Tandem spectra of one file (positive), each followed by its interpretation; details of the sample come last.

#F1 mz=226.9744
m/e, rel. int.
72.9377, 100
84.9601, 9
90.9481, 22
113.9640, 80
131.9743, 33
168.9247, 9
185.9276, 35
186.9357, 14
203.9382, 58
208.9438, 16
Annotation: Likely inorganic or metal-containing ion. Confidence 0.80. Observed at 129 s.

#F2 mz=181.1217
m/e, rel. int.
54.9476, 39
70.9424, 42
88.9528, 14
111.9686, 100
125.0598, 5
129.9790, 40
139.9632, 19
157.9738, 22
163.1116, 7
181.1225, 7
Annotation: Best ion formula, uncertain: C11H17O2+. Much of the strong signal is not assigned to this ion. Observed at 129 s.

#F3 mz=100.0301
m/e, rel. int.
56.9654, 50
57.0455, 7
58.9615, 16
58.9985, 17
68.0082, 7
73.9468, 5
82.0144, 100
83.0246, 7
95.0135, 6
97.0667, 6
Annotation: No annotation. Observed at 179 s.

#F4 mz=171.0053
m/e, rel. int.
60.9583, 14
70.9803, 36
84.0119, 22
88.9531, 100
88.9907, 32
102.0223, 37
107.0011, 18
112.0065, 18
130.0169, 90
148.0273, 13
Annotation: Likely calcium adduct ion: CaC2H8N2O3Na+. Confidence 0.55. Observed at 180 s.

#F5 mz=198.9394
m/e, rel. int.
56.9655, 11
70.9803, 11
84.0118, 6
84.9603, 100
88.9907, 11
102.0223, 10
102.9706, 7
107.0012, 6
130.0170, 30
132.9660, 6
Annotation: Likely calcium adduct ion: CaCH3O9+. Confidence 0.56. Observed at 181 s.

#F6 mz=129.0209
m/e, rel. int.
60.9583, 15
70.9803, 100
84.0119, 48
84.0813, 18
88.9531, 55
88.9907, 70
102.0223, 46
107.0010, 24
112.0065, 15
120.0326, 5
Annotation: Likely calcium adduct ion: CaC2H7N3O+. Confidence 0.54. Observed at 181 s.

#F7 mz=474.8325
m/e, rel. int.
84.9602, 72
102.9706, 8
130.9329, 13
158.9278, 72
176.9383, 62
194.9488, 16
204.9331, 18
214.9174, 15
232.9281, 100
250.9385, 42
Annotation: Likely inorganic or metal-containing ion. Confidence 0.80. Observed at 182 s.

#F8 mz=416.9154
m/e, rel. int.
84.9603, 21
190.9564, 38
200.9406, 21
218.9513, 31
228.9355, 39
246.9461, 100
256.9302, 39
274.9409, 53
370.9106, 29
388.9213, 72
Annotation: Likely inorganic or metal-containing ion. Confidence 0.80. Observed at 185 s.

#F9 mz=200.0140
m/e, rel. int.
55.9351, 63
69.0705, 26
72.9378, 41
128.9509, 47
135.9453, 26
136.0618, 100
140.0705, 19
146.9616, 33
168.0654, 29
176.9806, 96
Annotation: Unassigned. Observed at 192 s.

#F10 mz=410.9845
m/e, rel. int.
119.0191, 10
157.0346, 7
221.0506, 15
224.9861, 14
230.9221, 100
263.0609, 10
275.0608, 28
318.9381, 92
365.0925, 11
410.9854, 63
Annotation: Likely inorganic or metal-containing ion. A better scan would help confirm this. Confidence 0.78. Observed at 193 s.

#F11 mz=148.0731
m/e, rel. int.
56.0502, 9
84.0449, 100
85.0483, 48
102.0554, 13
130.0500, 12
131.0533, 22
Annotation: Small ions: 102.0554 C4H8NO2+, 84.0449 C4H6NO+, 56.0502 C3H6N+. Often a marker: 84.0449 (glutamate or glutamine fragment); isomers are possible. Observed at 194 s.

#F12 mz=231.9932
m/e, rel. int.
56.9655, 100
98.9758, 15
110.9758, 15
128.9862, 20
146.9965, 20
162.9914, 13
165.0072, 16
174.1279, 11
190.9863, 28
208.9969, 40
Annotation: No annotation. Observed at 234 s.

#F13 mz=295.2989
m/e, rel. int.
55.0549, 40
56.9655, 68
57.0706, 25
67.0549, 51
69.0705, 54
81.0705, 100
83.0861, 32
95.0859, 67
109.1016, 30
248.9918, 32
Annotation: Best ion formula, uncertain: C20H39O+. The call may need more than this one scan. Confidence 0.55. Observed at 256 s.
Peak assignments: 55.0549 C4H7+ | 57.0706 C4H9+ | 67.0549 C5H7+ | 69.0705 C5H9+ | 81.0705 C6H9+ | 83.0861 C6H11+ | 95.0859 C7H11+ | 109.1016 C8H13+

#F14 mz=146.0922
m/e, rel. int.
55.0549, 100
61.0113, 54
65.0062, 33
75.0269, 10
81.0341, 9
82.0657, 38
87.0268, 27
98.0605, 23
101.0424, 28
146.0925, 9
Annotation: Likely formula C5H11N3O2 ([M+H]+, ion C5H12N3O2+). Observed at 284 s.

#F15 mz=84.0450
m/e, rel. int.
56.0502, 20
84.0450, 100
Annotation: Best ion formula, uncertain: C4H6NO+. Confidence 0.83. Observed at 295 s.
Peak assignments: 56.0502 C3H6N+ loss of CO | 84.0450 C4H6NO+ precursor

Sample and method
Species: Arabidopsis thaliana
Mass spectrometer: Q Exactive
Study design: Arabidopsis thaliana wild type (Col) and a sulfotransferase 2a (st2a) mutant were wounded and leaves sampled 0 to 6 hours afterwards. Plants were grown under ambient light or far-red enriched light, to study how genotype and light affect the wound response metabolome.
This injection: treatment: wounding; genotype: sulfotransferase 2a mutant; time: 3 h after wounding; extract: methanol-water (1:1); method: C18 reverse phase, positive ESI, Q Exactive; material: leaves; setting: ambient light
Data set: Athaliana WT mutant 0-6h positive mode
